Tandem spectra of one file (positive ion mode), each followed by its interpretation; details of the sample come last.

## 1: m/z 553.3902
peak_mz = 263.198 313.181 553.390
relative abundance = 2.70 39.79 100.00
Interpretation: Ion formula probably C30H58NaO5S+. Collision energy 30.

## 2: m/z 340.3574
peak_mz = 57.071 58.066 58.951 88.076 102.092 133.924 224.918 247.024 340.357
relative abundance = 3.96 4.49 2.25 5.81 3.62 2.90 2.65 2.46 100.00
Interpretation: Ion formula probably C22H46NO+. Collision energy 30.
Structure candidates, most likely first: Stearyldiethanolamine, CCCCCCCCCCCCCCCCCCN(CCO)CCO as [M+H-H2O]+: 0.10; Docosanamide, CCCCCCCCCCCCCCCCCCCCCC(N)=O as [M+H]+: 0.06; other: 0.84
Peaks: 57.071: C4H9+; 58.066: C3H8N+; 88.076: C4H10NO+; 102.092: C5H12NO+; 340.357: C22H46NO+ (precursor)

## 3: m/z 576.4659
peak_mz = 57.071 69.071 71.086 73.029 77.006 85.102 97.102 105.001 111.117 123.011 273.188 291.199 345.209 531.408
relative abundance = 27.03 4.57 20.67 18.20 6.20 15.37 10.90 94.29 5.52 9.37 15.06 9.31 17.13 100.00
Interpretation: Ion C32H66NO5S+, likely [M+NH4]+ of C32H62O5S; structure open. Collision energy 30.
Structure candidates for C32H62O5S [M+NH4]+, most likely first: CCCCCCCCCCCCCOC(=O)CC[S+]([O-])CCC(=O)OCCCCCCCCCCCCC (in silico): 0.14; CCCCCCCCCCCCCCOC(=O)CC[S+]([O-])CCC(=O)OCCCCCCCCCCCC (in silico): 0.03; CCCCCCCCCCCCOC(=O)CCSCCC(=O)OCCCCCCCCCCCCCCO (in silico): 0.03; other: 0.80
Peaks: 57.071: C4H9+; 69.071: C5H9+; 71.086: C5H11+; 73.029: C3H5O2+; 77.006: C2H5OS+; 85.102: C6H13+; 97.102: C7H13+; 105.001: C3H5O2S+; 111.117: C8H15+; 123.011: C3H7O3S+; 273.188: C15H29O2S+

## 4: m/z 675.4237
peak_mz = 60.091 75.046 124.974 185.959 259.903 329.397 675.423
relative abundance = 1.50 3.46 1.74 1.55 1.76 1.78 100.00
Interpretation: Ion formula probably C40H60NaO7+. Another ion of the same compound would help confirm this. Collision energy 30.

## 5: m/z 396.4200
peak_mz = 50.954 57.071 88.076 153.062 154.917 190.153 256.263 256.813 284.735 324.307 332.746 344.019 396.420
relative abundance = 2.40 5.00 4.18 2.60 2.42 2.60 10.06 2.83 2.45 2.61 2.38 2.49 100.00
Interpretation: Ion formula probably C26H54NO+. Collision energy 30.

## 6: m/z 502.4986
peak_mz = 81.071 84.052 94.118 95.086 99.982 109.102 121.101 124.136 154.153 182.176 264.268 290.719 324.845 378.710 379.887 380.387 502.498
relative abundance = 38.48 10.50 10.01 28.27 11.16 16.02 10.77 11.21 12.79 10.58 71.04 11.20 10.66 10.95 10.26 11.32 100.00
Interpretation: Ion formula probably C34H64NO+. Collision energy 30.

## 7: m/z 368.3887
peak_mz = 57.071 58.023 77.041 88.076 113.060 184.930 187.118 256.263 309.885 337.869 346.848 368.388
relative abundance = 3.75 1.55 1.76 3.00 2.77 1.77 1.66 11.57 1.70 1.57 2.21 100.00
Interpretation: Ion formula probably C24H50NO+. Collision energy 30.

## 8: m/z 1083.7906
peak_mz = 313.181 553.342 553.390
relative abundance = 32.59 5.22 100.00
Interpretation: Composition C60H116NaO10S2+; not identified further. Another ion of the same compound would help confirm this. Much of the strong signal is not assigned to this ion. Collision energy 30.

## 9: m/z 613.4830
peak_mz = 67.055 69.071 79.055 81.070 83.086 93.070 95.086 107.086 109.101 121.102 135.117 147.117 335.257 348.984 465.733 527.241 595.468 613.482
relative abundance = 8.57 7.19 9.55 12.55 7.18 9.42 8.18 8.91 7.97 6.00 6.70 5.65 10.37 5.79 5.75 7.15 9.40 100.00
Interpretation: Ion formula probably C39H65O5+. Collision energy 30.
Peaks: 67.055: C5H7+; 69.071: C5H9+; 79.055: C6H7+; 81.070: C6H9+; 83.086: C6H11+; 93.070: C7H9+; 95.086: C7H11+; 107.086: C8H11+; 109.101: C8H13+; 121.102: C9H13+; 135.117: C10H15+; 147.117: C11H15+; 613.482: C39H65O5+ (precursor)

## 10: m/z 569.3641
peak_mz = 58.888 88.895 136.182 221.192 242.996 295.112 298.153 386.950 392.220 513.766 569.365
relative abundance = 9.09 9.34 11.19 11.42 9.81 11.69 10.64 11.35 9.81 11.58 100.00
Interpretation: Composition C30H58KO5S+; not identified further. Another ion of the same compound would help confirm this. Collision energy 30.

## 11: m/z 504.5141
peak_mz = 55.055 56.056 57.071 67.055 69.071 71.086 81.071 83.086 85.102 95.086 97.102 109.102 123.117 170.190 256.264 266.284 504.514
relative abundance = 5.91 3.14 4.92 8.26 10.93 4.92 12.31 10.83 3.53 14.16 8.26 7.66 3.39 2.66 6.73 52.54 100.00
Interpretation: Tentatively N-[(9Z,12Z)-octadeca-9,12-dienyl]hexadecanamide, CCCCCC=CCC=CCCCCCCCCNC(=O)CCCCCCCCCCCCCCC or a related isomer (C34H65NO, [M+H]+). Collision energy 30.
Structure candidates, most likely first: N-[(9Z,12Z)-octadeca-9,12-dienyl]hexadecanamide, CCCCCC=CCC=CCCCCCCCCNC(=O)CCCCCCCCCCCCCCC as [M+H]+: 0.54; N-[(Z)-18-hydroxyoctadec-9-enyl]hexadecanamide, CCCCCCCCCCCCCCCC(=O)NCCCCCCCCC=CCCCCCCCCO as [M+H-H2O]+: 0.05; N-[(E,2S,3R)-3-hydroxyoctadec-4-en-2-yl]hexadecanamide, CCCCCCCCCCCCCC=CC(O)C(C)NC(=O)CCCCCCCCCCCCCCC as [M+H-H2O]+: 0.04; other: 0.37
Peaks: 55.055: C4H7+; 57.071: C4H9+; 67.055: C5H7+; 69.071: C5H9+; 71.086: C5H11+; 81.071: C6H9+; 83.086: C6H11+; 85.102: C6H13+; 95.086: C7H11+; 97.102: C7H13+; 109.102: C8H13+; 123.117: C9H15+; 170.190: C11H24N+; 256.264: C16H34NO+; 266.284: C18H36N+; 504.514: C34H66NO+ (precursor)

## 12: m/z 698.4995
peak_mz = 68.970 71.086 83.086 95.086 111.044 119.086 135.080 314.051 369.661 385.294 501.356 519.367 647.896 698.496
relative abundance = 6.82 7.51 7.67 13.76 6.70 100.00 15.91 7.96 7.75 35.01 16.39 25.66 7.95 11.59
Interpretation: Fragments with one fitting formula: 119.086 C9H11+, 111.044 C6H7O2+, 95.086 C7H11+, 83.086 C6H11+, 71.086 C5H11+. No formula scored well. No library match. Collision energy 30.
